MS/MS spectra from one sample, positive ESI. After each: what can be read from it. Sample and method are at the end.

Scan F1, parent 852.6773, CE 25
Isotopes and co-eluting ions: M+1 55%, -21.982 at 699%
85.1016|8(C6H13+) 86.0968|21(C5H12N+)
99.1171|2 146.9815|32(C2H5NaO4P+)
184.0730|22 185.0765|3
647.6326|22 668.6270|2
669.6242|27 793.6082|100(C45H87NaO7P+ (loss of C3H9N))
852.6839|82(C48H96NNaO7P+ precursor)
Annotation: Ion C48H96NNaO7P+, likely [M+Na]+ of C48H96NO7P; structure open. Class: Glycerophospholipids. Retention 14.6 min.

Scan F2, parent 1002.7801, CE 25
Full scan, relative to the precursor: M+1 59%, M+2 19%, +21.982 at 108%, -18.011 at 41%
184.0730|4 264.2680|9(C18H34N+)
280.2995|8(C19H38N+) 282.2794|2
292.2991|100(C20H38N+) 310.3094|11
368.3883|3 630.6537|3
642.6536|13(C44H84NO+) 644.6667|3
660.6639|36(C44H86NO2+) 822.7172|2
984.7693|9(C56H106NO12+ (loss of H2O))
Annotation: A weak lead: Hex2Cer 44:1;O2, C56H107NO13, [M+H]+. Retention 14.6 min.

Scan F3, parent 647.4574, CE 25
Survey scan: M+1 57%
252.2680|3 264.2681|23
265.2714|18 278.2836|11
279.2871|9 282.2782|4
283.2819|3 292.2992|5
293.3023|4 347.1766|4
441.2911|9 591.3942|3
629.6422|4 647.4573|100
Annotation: Ion formula probably C42H64O3P+. The call may need more than this one scan. Retention 14.6 min.

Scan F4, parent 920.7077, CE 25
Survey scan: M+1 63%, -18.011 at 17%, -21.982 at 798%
81.0703|2 86.0968|30(C5H12N+)
95.0857|2 146.9815|99(C2H5NaO4P+)
184.0732|9 467.2525|4
669.6224|2 715.6584|32
737.6401|100 738.6429|2
793.6093|7 852.6823|9
861.6322|68(C49H91NaO8P+ (loss of C3H9N)) 920.7059|96(C52H100NNaO8P+ precursor)
Annotation: Ion formula probably C52H100NNaO8P+. Class: Glycerophospholipids. Retention 14.6 min.

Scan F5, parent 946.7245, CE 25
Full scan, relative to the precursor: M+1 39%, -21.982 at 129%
86.0967|7(C5H12N+) 146.9815|9(C2H5NaO4P+)
184.0729|100 763.6553|10
887.6458|6 946.7268|14(C54H102NNaO8P+ precursor)
Annotation: Ion formula probably C54H102NNaO8P+. This ion alone may not settle the call. Retention 14.7 min.

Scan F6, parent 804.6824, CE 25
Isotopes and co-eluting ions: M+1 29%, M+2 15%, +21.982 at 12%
86.0968|3 184.0728|100(C5H15NO4P+)
Annotation: Ion C46H95NO7P+, likely [M+H]+ of C46H94NO7P; structure open. Class: Glycerophospholipids. Retention 14.7 min.

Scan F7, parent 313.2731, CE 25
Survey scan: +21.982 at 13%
81.0703|6(C6H9+) 83.0858|7(C6H11+)
85.1015|9(C6H13+) 95.0857|11(C7H11+)
97.1012|5(C7H13+) 109.1012|7(C8H13+)
111.1168|3(C8H15+) 123.1167|5(C9H15+)
137.1321|2(C10H17+) 235.2041|3
239.2360|4 257.2462|5
271.2258|11 313.2727|100(C19H37O3+ precursor)
Annotation: Composition C19H37O3+; not identified further. Retention 14.7 min.

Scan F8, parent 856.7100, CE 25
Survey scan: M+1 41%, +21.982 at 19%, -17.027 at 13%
86.0967|3 184.0728|100(C5H15NO4P+)
856.7090|6(C50H99NO7P+ precursor)
Annotation: Ion C50H99NO7P+, likely [M+H]+ of C50H98NO7P; structure open. A better scan would help confirm this. Retention 14.7 min.

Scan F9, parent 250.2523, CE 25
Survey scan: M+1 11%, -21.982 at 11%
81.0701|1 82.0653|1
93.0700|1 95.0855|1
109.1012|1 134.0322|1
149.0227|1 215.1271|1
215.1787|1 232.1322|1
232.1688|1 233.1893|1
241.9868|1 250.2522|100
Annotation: Ion formula probably C17H32N+. Possibly formed in the source. Retention 14.7 min.

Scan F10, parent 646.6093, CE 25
250.2529|2(C17H32N+) 252.2682|4(C17H34N+)
262.2522|7(C18H32N+) 263.2557|9
264.2679|44(C18H34N+) 265.2720|3
266.2824|2 278.2833|11
282.2782|7 292.2988|3
441.2907|2 605.5446|4
628.6360|5 646.6098|100(C40H81NNaO3+ precursor)
Annotation: A weak lead: Cer 40:0;O2, C40H81NO3, [M+Na]+. This ion alone may not settle the call. The spectrum may be mixed. Retention 14.7 min.

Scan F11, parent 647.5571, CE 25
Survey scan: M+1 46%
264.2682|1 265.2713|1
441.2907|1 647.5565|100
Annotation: Composition C39H76NaO5+; not identified further. This ion alone may not settle the call. Retention 14.7 min.

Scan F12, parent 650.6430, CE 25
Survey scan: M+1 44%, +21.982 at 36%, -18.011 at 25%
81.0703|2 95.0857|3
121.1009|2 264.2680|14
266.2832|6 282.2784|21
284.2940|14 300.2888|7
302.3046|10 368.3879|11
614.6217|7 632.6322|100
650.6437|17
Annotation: Composition C42H84NO3+; not identified further. Retention 14.7 min.

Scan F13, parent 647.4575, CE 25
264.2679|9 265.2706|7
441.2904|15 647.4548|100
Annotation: Ion formula probably C42H64O3P+. A better scan would help confirm this. The spectrum may be mixed. Retention 14.7 min.

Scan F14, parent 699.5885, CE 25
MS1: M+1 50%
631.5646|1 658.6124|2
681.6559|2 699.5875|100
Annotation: Composition C43H80NaO5+; not identified further. This ion alone may not settle the call. Retention 14.7 min.

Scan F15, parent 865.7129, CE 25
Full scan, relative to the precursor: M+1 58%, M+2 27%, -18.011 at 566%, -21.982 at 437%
86.0956|15(C5H12N+) 146.9814|13(C2H5NaO4P+)
642.6506|2 682.6455|100(C44H85NNaO2+)
683.6490|2 806.6374|85
865.7090|49(C49H99N2NaO6P+ precursor)
Annotation: A weak lead: SM 44:1;O2, C49H99N2O6P, [M+Na]+. Retention 14.7 min.

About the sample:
Species: Homo sapiens
Acquired on: ABI Sciex 6600 TripleTOF
Run details: genotype: circLARP2 knockout; material: Cultured cells; strain: PLC/PRF/5 (PLC) hepatocellular carcinoma cell line; chromatography: HILIC; ACQUITY UPLC BEH Amide (100 x 2.1mm,1.7um)
Data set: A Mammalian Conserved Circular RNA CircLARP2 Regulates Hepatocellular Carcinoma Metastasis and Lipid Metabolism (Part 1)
